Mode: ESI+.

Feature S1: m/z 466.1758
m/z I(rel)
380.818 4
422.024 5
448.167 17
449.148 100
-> Losses from the precursor: NH3 to 449.148. Candidate ion formulas, none certain: C28H24N3O4+ (34% of fragment height). The first would be C28H23N3O4 as [M+H]+. Assuming C28H24N3O4+: fragment formulas: 449.148 C28H21N2O4+, 448.167 C28H22N3O3+. Eluted at 6.8 min.

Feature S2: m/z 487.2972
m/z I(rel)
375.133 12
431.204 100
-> The ion is C29H44O4P+. A better scan would help confirm this. Some main peaks are unassigned, so the spectrum may be mixed. Eluted at 3.9 min.

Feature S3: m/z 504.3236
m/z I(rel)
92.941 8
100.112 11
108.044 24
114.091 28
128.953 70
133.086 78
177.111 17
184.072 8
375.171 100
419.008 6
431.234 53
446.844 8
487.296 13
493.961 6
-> Tentative composition C29H47NO4P+. Estimated probability 0.50. Eluted at 3.8 min.
Assigned peaks: 487.296 = C29H44O4P+ loss of NH3; 431.234 = C25H36O4P+ loss of C4H11N; 375.171 = C21H28O4P+

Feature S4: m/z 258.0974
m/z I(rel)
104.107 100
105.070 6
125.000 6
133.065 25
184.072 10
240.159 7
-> Candidate ion formulas, none certain: C11H16NO6+ (48% of fragment height). The first would be C11H15NO6 as [M+H]+. Assuming C11H16NO6+: fragment formulas: 133.065 C9H9O+, 105.070 C8H9+. Eluted at 2.7 min.

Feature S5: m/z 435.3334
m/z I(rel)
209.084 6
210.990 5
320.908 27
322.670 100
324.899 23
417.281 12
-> Tentative composition C24H43N4O3+. Another ion of the same compound would help confirm this. Some main peaks are unassigned, so the spectrum may be mixed. Eluted at 3.8 min.

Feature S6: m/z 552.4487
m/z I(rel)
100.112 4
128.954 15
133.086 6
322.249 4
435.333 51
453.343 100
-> By mass alone: 133.086 C6H13O3+. Eluted at 3.6 min.

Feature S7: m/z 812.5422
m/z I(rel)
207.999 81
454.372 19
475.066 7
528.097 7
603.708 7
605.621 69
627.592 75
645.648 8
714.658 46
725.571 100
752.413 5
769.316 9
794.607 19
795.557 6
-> Tentative composition C42H80NNaO10P+. Estimated probability 0.56. Eluted at 6.3 min.
Assigned peaks: 627.592 = C39H79O5+

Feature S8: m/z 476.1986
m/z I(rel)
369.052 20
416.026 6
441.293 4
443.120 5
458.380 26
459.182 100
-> Likely siloxane background ion. A better scan would help confirm this. Estimated probability 0.93. Eluted at 6.0 min.

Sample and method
Source: Homo sapiens
Acquired on: LTQ Orbitrap Velos
Sample: method: lipidomics LC-MS/MS, positive mode, C18 column, LTQ Orbitrap Velos; extract: MPLEx chloroform/methanol, organic phase (lipids); treatment: mock infection; time: 7 h; material: cultured lung cells, lipid extract; strain: Calu-3
Study: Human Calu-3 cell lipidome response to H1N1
